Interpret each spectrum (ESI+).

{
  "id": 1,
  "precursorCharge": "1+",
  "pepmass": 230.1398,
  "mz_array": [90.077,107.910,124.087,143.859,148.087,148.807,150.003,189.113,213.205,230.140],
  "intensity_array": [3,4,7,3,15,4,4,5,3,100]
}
Ion formula probably C12H16N5+. Confidence 0.56. Eluted at 8.7 min.
Annotated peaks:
- m/z 230.140 C12H16N5+ (precursor)
- m/z 189.113 C10H13N4+ (C2H3N lost)
- m/z 148.087 C8H10N3+ (C4H6N2 lost)
- m/z 124.087 C6H10N3+

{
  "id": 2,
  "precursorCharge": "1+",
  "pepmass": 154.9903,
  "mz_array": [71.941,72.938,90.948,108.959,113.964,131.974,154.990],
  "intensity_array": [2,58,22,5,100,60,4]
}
Likely inorganic or metal-containing ion. Confidence 0.80. Eluted at 8.2 min.

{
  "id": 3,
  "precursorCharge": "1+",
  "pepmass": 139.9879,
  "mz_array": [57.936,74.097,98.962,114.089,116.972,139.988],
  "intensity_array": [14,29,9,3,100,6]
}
Likely inorganic or metal-containing ion. Confidence 0.80. Eluted at 8.6 min.

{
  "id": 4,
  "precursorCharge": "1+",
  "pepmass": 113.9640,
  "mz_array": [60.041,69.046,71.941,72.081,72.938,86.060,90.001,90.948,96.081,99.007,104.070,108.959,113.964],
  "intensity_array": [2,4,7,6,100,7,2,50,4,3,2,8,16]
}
Reads as iron adduct ion (FeC2H4NO+). Confidence 0.97. Eluted at 8.5 min.

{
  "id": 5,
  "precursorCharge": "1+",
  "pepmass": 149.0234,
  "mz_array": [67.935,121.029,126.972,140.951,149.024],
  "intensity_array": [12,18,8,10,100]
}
Composition C8H5O3+; not identified further. Eluted at 8.0 min.

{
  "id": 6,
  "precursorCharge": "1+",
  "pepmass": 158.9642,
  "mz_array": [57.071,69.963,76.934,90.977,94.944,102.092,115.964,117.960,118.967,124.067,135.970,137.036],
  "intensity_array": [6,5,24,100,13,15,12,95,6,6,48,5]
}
Likely inorganic or metal-containing ion. Confidence 0.80. Eluted at 8.4 min.

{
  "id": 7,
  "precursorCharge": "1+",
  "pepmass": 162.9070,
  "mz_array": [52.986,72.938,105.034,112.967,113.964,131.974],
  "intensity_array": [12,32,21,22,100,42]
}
Likely inorganic or metal-containing ion. Confidence 0.80. Eluted at 8.9 min.

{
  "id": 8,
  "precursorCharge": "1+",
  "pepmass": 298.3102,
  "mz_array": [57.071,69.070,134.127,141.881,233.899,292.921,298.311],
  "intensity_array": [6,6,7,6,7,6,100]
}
Ion formula probably C19H40NO+. Eluted at 8.6 min.

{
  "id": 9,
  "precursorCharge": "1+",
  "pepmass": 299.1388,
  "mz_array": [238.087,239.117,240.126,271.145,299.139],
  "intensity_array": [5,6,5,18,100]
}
Likely formula C17H18N2O3 ([M+H]+, ion C17H19N2O3+). Confidence 0.90. Eluted at 8.8 min.
Annotated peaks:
- m/z 299.139 C17H19N2O3+ (precursor)
- m/z 271.145 C16H19N2O2+ (CO lost)
- m/z 240.126 C15H16N2O+•
- m/z 238.087 C15H12NO2+ (C2H7NO lost)

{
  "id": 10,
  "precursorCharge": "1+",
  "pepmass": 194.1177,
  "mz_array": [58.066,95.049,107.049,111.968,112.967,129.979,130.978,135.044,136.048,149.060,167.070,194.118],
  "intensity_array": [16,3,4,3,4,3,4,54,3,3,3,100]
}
Tentatively (4-carboxyphenyl)methyl-trimethylazanium, C[N+](C)(C)Cc1ccc(C(=O)O)cc1 (C11H16NO2, [M]+). Confidence 0.57. Eluted at 8.4 min.
Annotated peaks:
- m/z 194.118 C11H16NO2+ (precursor)
- m/z 149.060 C9H9O2+ (C2H7N lost)
- m/z 135.044 C8H7O2+ (C3H9N lost)
- m/z 107.049 C7H7O+ (C4H9NO lost)
- m/z 95.049 C6H7O+ (C5H9NO lost)
- m/z 58.066 C3H8N+
Candidates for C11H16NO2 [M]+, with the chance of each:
- (4-carboxyphenyl)methyl-trimethylazanium, C[N+](C)(C)Cc1ccc(C(=O)O)cc1 (57%)
- (3-carboxyphenyl)methyl-trimethylazanium, C[N+](C)(C)Cc1cccc(C(=O)O)c1 (6%)
- none of these (37%)

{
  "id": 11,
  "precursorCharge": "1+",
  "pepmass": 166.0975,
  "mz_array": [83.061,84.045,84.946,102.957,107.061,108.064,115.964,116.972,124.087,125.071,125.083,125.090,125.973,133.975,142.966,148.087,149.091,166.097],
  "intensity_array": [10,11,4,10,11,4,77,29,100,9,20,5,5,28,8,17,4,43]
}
Composition C8H12N3O+; not identified further. A better scan would help confirm this. Eluted at 8.8 min.

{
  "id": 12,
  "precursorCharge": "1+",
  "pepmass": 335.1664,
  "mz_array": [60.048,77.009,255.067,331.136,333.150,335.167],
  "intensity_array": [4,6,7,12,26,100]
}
Reads as iron adduct ion (FeC18H31O2+). A better scan would help confirm this. Confidence 0.75. Eluted at 7.9 min.

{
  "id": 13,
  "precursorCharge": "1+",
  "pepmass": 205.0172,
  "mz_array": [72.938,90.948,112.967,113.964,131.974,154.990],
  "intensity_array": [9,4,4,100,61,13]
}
Likely inorganic or metal-containing ion. Confidence 0.80. Eluted at 8.0 min.

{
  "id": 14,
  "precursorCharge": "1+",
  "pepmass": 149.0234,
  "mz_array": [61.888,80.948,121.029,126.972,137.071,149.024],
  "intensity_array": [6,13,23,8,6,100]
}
Composition C8H5O3+; not identified further. Eluted at 8.5 min.

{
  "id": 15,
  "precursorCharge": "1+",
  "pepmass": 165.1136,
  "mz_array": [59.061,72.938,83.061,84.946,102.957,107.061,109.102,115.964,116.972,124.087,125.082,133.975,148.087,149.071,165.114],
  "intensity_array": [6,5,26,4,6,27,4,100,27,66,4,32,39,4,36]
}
Ion formula probably C8H13N4+. Eluted at 8.5 min.

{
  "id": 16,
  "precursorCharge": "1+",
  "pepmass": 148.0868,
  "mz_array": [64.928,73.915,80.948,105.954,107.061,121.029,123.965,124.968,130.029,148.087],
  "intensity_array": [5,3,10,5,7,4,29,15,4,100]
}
Ion formula probably C8H10N3+. Eluted at 8.8 min.

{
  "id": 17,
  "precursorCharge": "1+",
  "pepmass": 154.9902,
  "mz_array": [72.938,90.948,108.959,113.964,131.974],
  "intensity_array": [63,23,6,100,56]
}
Likely inorganic or metal-containing ion. Confidence 0.80. Eluted at 8.7 min.

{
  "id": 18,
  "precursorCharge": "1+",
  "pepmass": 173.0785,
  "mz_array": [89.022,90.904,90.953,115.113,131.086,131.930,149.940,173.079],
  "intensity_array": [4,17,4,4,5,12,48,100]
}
Ion formula probably C6H14NaO4+. Eluted at 8.3 min.

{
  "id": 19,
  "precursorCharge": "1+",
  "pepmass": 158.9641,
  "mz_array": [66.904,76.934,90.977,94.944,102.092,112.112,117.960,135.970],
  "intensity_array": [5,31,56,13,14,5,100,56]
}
Likely inorganic or metal-containing ion. Confidence 0.80. Eluted at 7.9 min.

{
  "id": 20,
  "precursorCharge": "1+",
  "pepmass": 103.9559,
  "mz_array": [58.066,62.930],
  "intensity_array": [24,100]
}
Likely inorganic or metal-containing ion. A better scan would help confirm this. Confidence 0.78. Eluted at 8.5 min.

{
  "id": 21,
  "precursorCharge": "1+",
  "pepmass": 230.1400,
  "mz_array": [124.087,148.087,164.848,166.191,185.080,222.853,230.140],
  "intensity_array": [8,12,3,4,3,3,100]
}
Composition C12H16N5+; not identified further. A better scan would help confirm this. Confidence 0.95. Eluted at 8.2 min.
Annotated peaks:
- m/z 230.140 C12H16N5+ (precursor)
- m/z 148.087 C8H10N3+ (C4H6N2 lost)
- m/z 124.087 C6H10N3+

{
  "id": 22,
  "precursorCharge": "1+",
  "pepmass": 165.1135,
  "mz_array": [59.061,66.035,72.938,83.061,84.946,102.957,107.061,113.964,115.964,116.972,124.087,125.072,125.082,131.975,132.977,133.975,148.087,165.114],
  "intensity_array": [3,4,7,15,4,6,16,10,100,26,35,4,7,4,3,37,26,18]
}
Ion formula probably C8H13N4+. Much of the strong signal is not assigned to this ion. Eluted at 8.0 min.

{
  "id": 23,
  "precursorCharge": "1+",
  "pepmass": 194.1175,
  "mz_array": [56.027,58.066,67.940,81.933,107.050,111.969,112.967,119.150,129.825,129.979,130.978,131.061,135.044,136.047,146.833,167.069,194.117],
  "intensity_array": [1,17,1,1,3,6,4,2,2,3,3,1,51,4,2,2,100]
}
Composition C11H16NO2+; not identified further. A better scan would help confirm this. Confidence 0.97. Eluted at 7.9 min.
Annotated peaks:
- m/z 194.117 C11H16NO2+ (precursor)
- m/z 135.044 C8H7O2+ (C3H9N lost)
- m/z 107.050 C7H7O+ (C4H9NO lost)
- m/z 58.066 C3H8N+
Candidates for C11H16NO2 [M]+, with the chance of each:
- (4-carboxyphenyl)methyl-trimethylazanium, C[N+](C)(C)Cc1ccc(C(=O)O)cc1 (47%)
- none of these (53%)

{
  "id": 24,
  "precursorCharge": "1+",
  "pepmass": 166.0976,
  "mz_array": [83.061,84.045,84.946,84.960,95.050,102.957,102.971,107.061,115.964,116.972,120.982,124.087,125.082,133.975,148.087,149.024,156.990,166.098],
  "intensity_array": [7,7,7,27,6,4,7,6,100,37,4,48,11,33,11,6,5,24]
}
Composition C8H12N3O+; not identified further. A better scan would help confirm this. Much of the strong signal is not assigned to this ion. Eluted at 8.3 min.

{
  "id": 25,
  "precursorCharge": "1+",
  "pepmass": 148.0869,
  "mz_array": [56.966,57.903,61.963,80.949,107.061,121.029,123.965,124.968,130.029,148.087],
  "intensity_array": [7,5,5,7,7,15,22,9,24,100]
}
Ion formula probably C8H10N3+. Eluted at 8.3 min.

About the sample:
Organism: Rattus norvegicus
MS platform: Q Exactive
This injection: strain: Sprague Dawley; extract: methanol-water methanol-water (4:1); treatment: control diet; method: C18 reverse phase, positive mode, Q Exactive; sleep: ad libitum; latitude and longitude as deposited: 42.06 N, 87.67 W; material: blood plasma; time: time point 4
Data set: ONR Primary - Stool and Plasma
Tags: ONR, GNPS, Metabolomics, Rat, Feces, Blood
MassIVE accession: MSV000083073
